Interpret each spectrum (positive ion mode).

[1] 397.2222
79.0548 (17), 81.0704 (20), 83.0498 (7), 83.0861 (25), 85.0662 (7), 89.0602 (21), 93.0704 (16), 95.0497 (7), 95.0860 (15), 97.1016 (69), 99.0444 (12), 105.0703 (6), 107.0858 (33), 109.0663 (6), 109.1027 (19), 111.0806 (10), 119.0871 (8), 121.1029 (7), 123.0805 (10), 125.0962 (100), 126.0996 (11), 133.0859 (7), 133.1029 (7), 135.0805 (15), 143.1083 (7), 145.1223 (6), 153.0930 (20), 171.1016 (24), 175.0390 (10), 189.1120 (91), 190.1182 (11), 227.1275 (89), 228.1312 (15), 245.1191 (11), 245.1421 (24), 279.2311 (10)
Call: Candidate ion formulas, none certain: C21H33O7+ 0.61. If right, neutral C21H32O7, [M+H]+. Assuming C21H33O7+: fragments: 279.2311 C18H31O2+, 227.1275 C12H19O4+, 189.1120 C9H17O4+, 175.0390 C10H7O3+, 171.1016 C9H15O3+, 145.1223 C8H17O2+, 135.0805 C9H11O+, 125.0962 C8H13O+, 123.0805 C8H11O+, 111.0806 C7H11O+, 107.0858 C8H11+, 105.0703 C8H9+, 99.0444 C5H7O2+, 97.1016 C7H13+, 95.0860 C7H11+, 95.0497 C6H7O+, 93.0704 C7H9+, 89.0602 C4H9O2+, 83.0861 C6H11+, 83.0498 C5H7O+, 81.0704 C6H9+, 79.0548 C6H7+. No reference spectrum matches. Observed at 4.0 min.

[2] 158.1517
88.0761 (2, C4H10NO+ loss of C5H10), 102.0917 (34, C5H12NO+ loss of C4H8), 103.0950 (2), 116.1072 (1), 131.0856 (1), 158.1538 (100, C9H20NO+ (precursor))
Call: Likely formula C9H19NO ([M+H]+, ion C9H20NO+). Observed at 4.1 min.

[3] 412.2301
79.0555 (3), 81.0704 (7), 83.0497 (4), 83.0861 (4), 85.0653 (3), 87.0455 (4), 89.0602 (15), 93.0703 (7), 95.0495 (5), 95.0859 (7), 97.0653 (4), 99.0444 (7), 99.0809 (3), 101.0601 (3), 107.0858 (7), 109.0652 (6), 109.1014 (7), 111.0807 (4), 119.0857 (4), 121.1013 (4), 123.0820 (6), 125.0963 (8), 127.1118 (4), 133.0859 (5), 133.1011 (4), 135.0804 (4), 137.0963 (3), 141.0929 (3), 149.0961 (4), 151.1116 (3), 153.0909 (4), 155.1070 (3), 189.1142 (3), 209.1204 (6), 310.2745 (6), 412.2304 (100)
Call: Low-mass fragments fit 155.1070 C9H15O2+, 151.1116 C10H15O+, 149.0961 C10H13O+, 137.0963 C9H13O+, 135.0804 C9H11O+, 127.1118 C8H15O+, 125.0963 C8H13O+, 121.1013 C9H13+, 119.0857 C9H11+, 111.0807 C7H11O+, 109.1014 C8H13+, 109.0652 C7H9O+, 107.0858 C8H11+, 101.0601 C5H9O2+, 99.0809 C6H11O+, 99.0444 C5H7O2+, 97.0653 C6H9O+, 95.0859 C7H11+, 95.0495 C6H7O+, 93.0703 C7H9+, 89.0602 C4H9O2+, 85.0653 C5H9O+, 83.0861 C6H11+, 83.0497 C5H7O+, 81.0704 C6H9+. Often a marker: 89.0602 (polyethylene glycol unit); isomers are possible. Candidate ion formulas, none certain: C19H33F3NO5+ 0.23. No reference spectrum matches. Observed at 4.1 min.

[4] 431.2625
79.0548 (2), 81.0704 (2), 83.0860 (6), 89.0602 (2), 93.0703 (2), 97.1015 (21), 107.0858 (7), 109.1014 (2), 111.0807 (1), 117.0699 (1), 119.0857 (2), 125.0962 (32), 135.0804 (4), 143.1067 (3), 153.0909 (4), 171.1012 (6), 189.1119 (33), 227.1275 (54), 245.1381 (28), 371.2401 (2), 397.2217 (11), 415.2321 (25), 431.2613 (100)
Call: Candidate ion formulas, none certain: C22H39O8+ 0.54. If right, neutral C22H38O8, [M+H]+. Assuming C22H39O8+: fragments: 415.2321 C21H35O8+, 397.2217 C21H33O7+, 245.1381 C12H21O5+, 227.1275 C12H19O4+, 189.1119 C9H17O4+, 171.1012 C9H15O3+, 153.0909 C9H13O2+, 143.1067 C8H15O2+, 135.0804 C9H11O+, 125.0962 C8H13O+, 107.0858 C8H11+, 97.1015 C7H13+, 83.0860 C6H11+, 81.0704 C6H9+. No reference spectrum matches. Observed at 4.0 min.

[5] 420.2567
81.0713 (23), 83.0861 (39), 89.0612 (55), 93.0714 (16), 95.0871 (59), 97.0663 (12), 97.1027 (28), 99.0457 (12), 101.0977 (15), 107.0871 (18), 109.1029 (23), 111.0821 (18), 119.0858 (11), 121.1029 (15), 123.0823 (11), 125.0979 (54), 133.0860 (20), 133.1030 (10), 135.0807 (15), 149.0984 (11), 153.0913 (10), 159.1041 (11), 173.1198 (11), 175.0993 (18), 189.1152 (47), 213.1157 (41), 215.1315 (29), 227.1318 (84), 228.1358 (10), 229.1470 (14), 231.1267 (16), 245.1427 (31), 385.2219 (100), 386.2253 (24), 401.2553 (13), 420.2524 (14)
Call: Low-mass fragments fit 153.0913 C9H13O2+, 135.0807 C9H11O+, 119.0858 C9H11+, 83.0861 C6H11+. Formula: undetermined. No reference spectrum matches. Observed at 4.1 min.

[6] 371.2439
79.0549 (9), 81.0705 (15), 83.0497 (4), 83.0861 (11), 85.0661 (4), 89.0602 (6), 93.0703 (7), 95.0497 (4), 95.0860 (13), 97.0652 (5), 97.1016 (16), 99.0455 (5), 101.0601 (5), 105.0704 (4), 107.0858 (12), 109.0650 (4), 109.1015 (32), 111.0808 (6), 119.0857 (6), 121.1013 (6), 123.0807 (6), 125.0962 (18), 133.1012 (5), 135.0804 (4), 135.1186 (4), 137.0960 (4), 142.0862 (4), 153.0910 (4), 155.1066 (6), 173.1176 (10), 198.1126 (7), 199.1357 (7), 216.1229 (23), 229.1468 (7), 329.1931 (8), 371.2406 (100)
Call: Low-mass fragments fit 173.1176 C9H17O3+, 155.1066 C9H15O2+, 142.0862 C7H12NO2+, 137.0960 C9H13O+, 135.0804 C9H11O+, 125.0962 C8H13O+, 123.0807 C8H11O+, 121.1013 C9H13+, 119.0857 C9H11+, 111.0808 C7H11O+, 109.1015 C8H13+, 109.0650 C7H9O+, 107.0858 C8H11+, 105.0704 C8H9+, 101.0601 C5H9O2+, 97.1016 C7H13+, 97.0652 C6H9O+, 95.0860 C7H11+, 95.0497 C6H7O+, 93.0703 C7H9+, 89.0602 C4H9O2+, 83.0861 C6H11+, 83.0497 C5H7O+, 81.0705 C6H9+, 79.0549 C6H7+. Often a marker: 89.0602 (polyethylene glycol unit); isomers are possible. Formula: undetermined. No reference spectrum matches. Observed at 4.1 min.

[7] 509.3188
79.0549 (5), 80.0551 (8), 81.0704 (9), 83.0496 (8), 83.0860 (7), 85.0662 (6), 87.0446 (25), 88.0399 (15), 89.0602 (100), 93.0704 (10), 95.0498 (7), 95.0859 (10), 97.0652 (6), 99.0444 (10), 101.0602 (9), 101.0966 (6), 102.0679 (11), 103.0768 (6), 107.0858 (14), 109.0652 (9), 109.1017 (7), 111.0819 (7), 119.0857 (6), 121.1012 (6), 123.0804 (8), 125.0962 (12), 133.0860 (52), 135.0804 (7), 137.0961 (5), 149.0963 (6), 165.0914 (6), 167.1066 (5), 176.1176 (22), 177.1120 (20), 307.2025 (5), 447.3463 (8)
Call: Low-mass fragments fit 165.0914 C10H13O2+, 149.0963 C10H13O+, 137.0961 C9H13O+, 135.0804 C9H11O+, 125.0962 C8H13O+, 123.0804 C8H11O+, 121.1012 C9H13+, 119.0857 C9H11+, 109.1017 C8H13+, 109.0652 C7H9O+, 107.0858 C8H11+, 101.0966 C6H13O+, 101.0602 C5H9O2+, 99.0444 C5H7O2+, 97.0652 C6H9O+, 95.0859 C7H11+, 95.0498 C6H7O+, 93.0704 C7H9+, 89.0602 C4H9O2+, 88.0399 C3H6NO2+, 87.0446 C4H7O2+, 83.0860 C6H11+, 83.0496 C5H7O+, 81.0704 C6H9+, 79.0549 C6H7+. Often a marker: 89.0602 (polyethylene glycol unit); isomers are possible. Candidate ion formulas, none certain: C25H46N2NaO7+ 0.15. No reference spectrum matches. Observed at 4.1 min.

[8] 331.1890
81.0704 (16, C6H9+), 83.0861 (9, C6H11+), 93.0703 (8, C7H9+), 95.0859 (15, C7H11+), 99.0444 (6, C5H7O2+), 105.0702 (6, C8H9+), 107.0858 (10, C8H11+), 109.0651 (6, C7H9O+), 109.1013 (8, C8H13+), 119.0857 (7, C9H11+), 121.1015 (8, C9H13+), 131.0857 (6, C10H11+), 133.1010 (7), 135.1168 (6, C10H15+ loss of C10H12O4), 137.0596 (17, C8H9O2+ loss of C12H18O2), 145.0646 (7, C10H9O+ loss of C10H18O3), 145.1013 (6, C11H13+ loss of C9H14O4), 147.1166 (6, C11H15+ loss of C9H12O4), 149.0599 (6, C9H9O2+ loss of C11H18O2), 149.0961 (6, C10H13O+ loss of C10H14O3), 157.1009 (7, C12H13+ loss of C8H14O4), 159.1166 (11, C12H15+ loss of C8H12O4), 163.1118 (5, C11H15O+ loss of C9H12O3), 167.0702 (19, C9H11O3+ loss of C11H16O), 171.0800 (8, C12H11O+ loss of C8H16O3), 191.1065 (6, C12H15O2+ loss of C8H12O2), 203.1065 (100, C13H15O2+ loss of C7H12O2), 204.1099 (17), 215.1063 (8, C14H15O2+ loss of C6H12O2), 227.1427 (9, C16H19O+ loss of C4H8O3), 267.1741 (9, C19H23O+ loss of CH2O2 + H2O), 285.1845 (12, C19H25O2+ loss of CH2O2), 287.2008 (6, C19H27O2+ loss of CO2), 313.1803 (10, C20H25O3+ loss of H2O), 313.2165 (6), 331.1913 (100, C20H27O4+ (precursor))
Call: [M+H]+ of C20H26O4; a weak lead is 15-Hydroxy-7-oxodehydroabietic acid, CC(C)(O)c1ccc2c(c1)C(=O)CC1C(C)(C(=O)O)CCCC21C or something close to it. Observed at 4.0 min.
Possible structures for C20H26O4 [M+H]+ (probability): 15-Hydroxy-7-oxodehydroabietic acid, CC(C)(O)c1ccc2c(c1)C(=O)CC1C(C)(C(=O)O)CCCC21C, p=19% | not listed, p=81%

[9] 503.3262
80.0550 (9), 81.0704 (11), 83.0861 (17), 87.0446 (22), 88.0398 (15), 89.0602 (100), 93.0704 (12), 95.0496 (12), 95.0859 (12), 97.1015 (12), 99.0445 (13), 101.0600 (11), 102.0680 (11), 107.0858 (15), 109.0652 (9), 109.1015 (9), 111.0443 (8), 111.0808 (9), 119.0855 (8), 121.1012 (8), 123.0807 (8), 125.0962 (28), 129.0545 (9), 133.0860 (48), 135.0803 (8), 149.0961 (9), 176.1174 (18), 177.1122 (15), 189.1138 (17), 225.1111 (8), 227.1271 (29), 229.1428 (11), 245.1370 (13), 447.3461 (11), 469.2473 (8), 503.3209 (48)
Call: Low-mass fragments fit 149.0961 C10H13O+, 135.0803 C9H11O+, 129.0545 C6H9O3+, 125.0962 C8H13O+, 123.0807 C8H11O+, 121.1012 C9H13+, 119.0855 C9H11+, 111.0808 C7H11O+, 111.0443 C6H7O2+, 109.1015 C8H13+, 109.0652 C7H9O+, 107.0858 C8H11+, 101.0600 C5H9O2+, 99.0445 C5H7O2+, 97.1015 C7H13+, 95.0859 C7H11+, 95.0496 C6H7O+, 93.0704 C7H9+, 89.0602 C4H9O2+, 88.0398 C3H6NO2+, 87.0446 C4H7O2+, 83.0861 C6H11+, 81.0704 C6H9+. Often a marker: 89.0602 (polyethylene glycol unit); isomers are possible. Formula: undetermined. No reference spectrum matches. Observed at 4.1 min.

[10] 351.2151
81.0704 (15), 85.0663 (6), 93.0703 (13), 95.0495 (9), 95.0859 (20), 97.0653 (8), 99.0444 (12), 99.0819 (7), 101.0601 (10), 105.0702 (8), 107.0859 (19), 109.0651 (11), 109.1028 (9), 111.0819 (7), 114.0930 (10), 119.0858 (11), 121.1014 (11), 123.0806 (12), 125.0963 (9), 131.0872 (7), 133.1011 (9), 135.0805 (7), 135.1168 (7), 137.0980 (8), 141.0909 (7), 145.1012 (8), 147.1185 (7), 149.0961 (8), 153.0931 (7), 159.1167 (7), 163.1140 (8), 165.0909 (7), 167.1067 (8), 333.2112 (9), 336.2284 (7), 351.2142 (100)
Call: Low-mass fragments fit 159.1167 C12H15+, 149.0961 C10H13O+, 145.1012 C11H13+, 141.0909 C8H13O2+, 135.1168 C10H15+, 135.0805 C9H11O+, 125.0963 C8H13O+, 123.0806 C8H11O+, 121.1014 C9H13+, 119.0858 C9H11+, 109.0651 C7H9O+, 107.0859 C8H11+, 105.0702 C8H9+, 101.0601 C5H9O2+, 99.0444 C5H7O2+, 97.0653 C6H9O+, 95.0859 C7H11+, 95.0495 C6H7O+, 93.0703 C7H9+, 81.0704 C6H9+. Formula: undetermined. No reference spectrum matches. Observed at 4.1 min.

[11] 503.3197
80.0558 (1), 81.0704 (1, C6H9+), 83.0860 (1, C6H11+), 85.0661 (1), 87.0445 (3, C4H7O2+), 88.0398 (3), 89.0602 (12, C4H9O2+), 93.0703 (1, C7H9+), 95.0859 (1, C7H11+), 97.0652 (1, C6H9O+), 99.0445 (1, C5H7O2+), 101.0601 (1, C5H9O2+), 102.0679 (1), 103.0404 (1), 103.0757 (2, C5H11O2+), 107.0870 (1), 109.0651 (1, C7H9O+), 109.1014 (1, C8H13+), 111.0819 (1), 121.1013 (1, C9H13+), 123.0805 (1, C8H11O+), 125.0961 (2, C8H13O+), 133.0859 (7), 133.1027 (1), 149.0965 (1, C10H13O+), 156.1017 (1), 163.1118 (1, C11H15O+), 176.1173 (3), 177.1120 (2, C8H17O4+), 189.1143 (1), 227.1311 (2), 245.1422 (1), 267.1702 (1), 307.2006 (1), 447.3498 (1), 503.3187 (100, C24H48NaO9+ (precursor))
Call: Tentative composition C24H48NaO9+. This ion alone may not settle the call. Observed at 4.1 min.

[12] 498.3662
81.0704 (5, C6H9+), 83.0861 (3), 87.0445 (10, C4H7O2+), 88.0398 (10), 89.0602 (34, C4H9O2+), 93.0713 (3), 95.0860 (4, C7H11+), 97.0652 (20, C6H9O+), 99.0444 (5, C5H7O2+), 99.0808 (6, C6H11O+), 101.0601 (4, C5H9O2+), 101.0975 (5), 103.0394 (3), 103.0758 (4), 107.0857 (4, C8H11+), 115.0756 (100, C6H11O2+), 116.0803 (7), 117.0912 (93, C6H13O2+), 118.0960 (5), 125.0977 (5), 131.0703 (7, C6H11O3+), 133.0859 (23), 149.0960 (3), 155.0701 (6, C8H11O3+), 173.0831 (3), 173.1172 (5, C9H17O3+), 175.1328 (38, C9H19O3+), 176.1201 (8), 176.1382 (3), 177.1123 (7, C8H17O4+), 217.1102 (10, C13H15NO2+•), 231.1626 (4), 233.1742 (14, C12H25O4+), 309.2233 (6), 447.3468 (10), 448.3517 (3)
Call: Likely formula C24H48O9 ([M+NH4]+, ion C24H52NO9+). Observed at 4.0 min.

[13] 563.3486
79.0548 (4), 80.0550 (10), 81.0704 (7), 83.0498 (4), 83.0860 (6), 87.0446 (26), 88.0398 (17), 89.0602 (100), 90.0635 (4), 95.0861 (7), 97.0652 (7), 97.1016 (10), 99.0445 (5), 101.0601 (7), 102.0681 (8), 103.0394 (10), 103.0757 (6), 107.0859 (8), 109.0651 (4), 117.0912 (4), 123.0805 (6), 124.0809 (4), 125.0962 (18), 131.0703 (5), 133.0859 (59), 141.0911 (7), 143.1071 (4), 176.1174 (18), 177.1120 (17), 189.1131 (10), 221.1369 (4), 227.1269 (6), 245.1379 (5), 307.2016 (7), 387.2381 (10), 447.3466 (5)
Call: Low-mass fragments fit 141.0911 C8H13O2+, 131.0703 C6H11O3+, 125.0962 C8H13O+, 123.0805 C8H11O+, 107.0859 C8H11+, 103.0757 C5H11O2+, 103.0394 C4H7O3+, 101.0601 C5H9O2+, 99.0445 C5H7O2+, 97.1016 C7H13+, 97.0652 C6H9O+, 95.0861 C7H11+, 89.0602 C4H9O2+, 88.0398 C3H6NO2+, 87.0446 C4H7O2+, 83.0860 C6H11+, 81.0704 C6H9+. Often a marker: 89.0602 (polyethylene glycol unit); isomers are possible. Formula: undetermined. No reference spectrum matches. Observed at 4.1 min.

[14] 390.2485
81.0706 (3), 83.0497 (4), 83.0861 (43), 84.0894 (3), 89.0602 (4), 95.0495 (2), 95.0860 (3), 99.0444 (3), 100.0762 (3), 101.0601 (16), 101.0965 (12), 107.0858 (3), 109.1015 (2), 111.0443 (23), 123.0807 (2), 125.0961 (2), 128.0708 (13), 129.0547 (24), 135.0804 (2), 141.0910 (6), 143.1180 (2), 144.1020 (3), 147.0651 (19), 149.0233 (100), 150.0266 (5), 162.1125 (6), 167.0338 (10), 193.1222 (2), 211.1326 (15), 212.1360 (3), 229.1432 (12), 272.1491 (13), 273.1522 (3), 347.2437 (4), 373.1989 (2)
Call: Low-mass fragments fit 162.1125 C7H16NO3+, 141.0910 C8H13O2+, 129.0547 C6H9O3+, 128.0708 C6H10NO2+, 111.0443 C6H7O2+, 101.0965 C6H13O+, 101.0601 C5H9O2+, 83.0861 C6H11+. Formula: undetermined. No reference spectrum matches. Observed at 4.1 min.

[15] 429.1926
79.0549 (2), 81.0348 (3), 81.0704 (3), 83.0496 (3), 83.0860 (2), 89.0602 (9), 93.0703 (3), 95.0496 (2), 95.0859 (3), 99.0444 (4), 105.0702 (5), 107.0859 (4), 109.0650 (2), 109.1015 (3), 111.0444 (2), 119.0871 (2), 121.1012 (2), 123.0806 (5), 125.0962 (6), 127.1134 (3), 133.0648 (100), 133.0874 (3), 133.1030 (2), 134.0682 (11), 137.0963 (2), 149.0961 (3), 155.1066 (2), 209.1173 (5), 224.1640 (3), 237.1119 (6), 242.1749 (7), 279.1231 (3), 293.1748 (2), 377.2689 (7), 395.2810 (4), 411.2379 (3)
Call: Low-mass fragments fit 125.0962 C8H13O+, 105.0702 C8H9+, 89.0602 C4H9O2+. Formula: undetermined. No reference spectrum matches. Observed at 4.1 min.

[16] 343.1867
79.0549 (27, C6H7+), 81.0705 (52, C6H9+), 83.0861 (72, C6H11+), 89.0602 (25, C4H9O2+), 93.0703 (49, C7H9+), 95.0860 (78, C7H11+), 97.0652 (30, C6H9O+), 97.1016 (33, C7H13+), 98.9846 (84, H4O4P+), 99.0444 (24, C5H7O2+), 99.0819 (28), 101.0965 (57, C6H13O+), 107.0859 (66, C8H11+), 109.0651 (23, C7H9O+), 109.1015 (46, C8H13+), 111.0808 (22, C7H11O+), 119.0858 (27, C9H11+), 121.0650 (24, C8H9O+), 121.1014 (35, C9H13+), 123.0806 (34, C8H11O+), 125.0015 (32), 125.0962 (51, C8H13O+), 133.1012 (27), 135.0823 (25), 135.1169 (35, C10H15+), 137.0615 (28), 143.0103 (92, C2H8O5P+), 149.0961 (25, C10H13O+ loss of C4H19O6P), 163.0755 (22, C10H11O2+ loss of C4H21O5P), 167.1067 (29, C10H15O2+ loss of C4H17O5P), 189.1119 (45, C9H17O4+ loss of C5H15O3P), 199.0760 (23), 243.0989 (100, C8H20O6P+ loss of C6H12O), 249.1851 (24), 291.1947 (53), 309.2111 (23)
Call: Likely formula C14H31O7P ([M+H]+, ion C14H32O7P+). This ion alone may not settle the call. Observed at 4.1 min.

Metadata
Listed for the study as a whole: Homo sapiens, environmental samples
Mass spectrometer: Orbitrap (Q-Exactive)
Study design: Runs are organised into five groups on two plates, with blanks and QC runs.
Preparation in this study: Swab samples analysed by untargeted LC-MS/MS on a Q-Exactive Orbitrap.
This injection: material: swab
Accession: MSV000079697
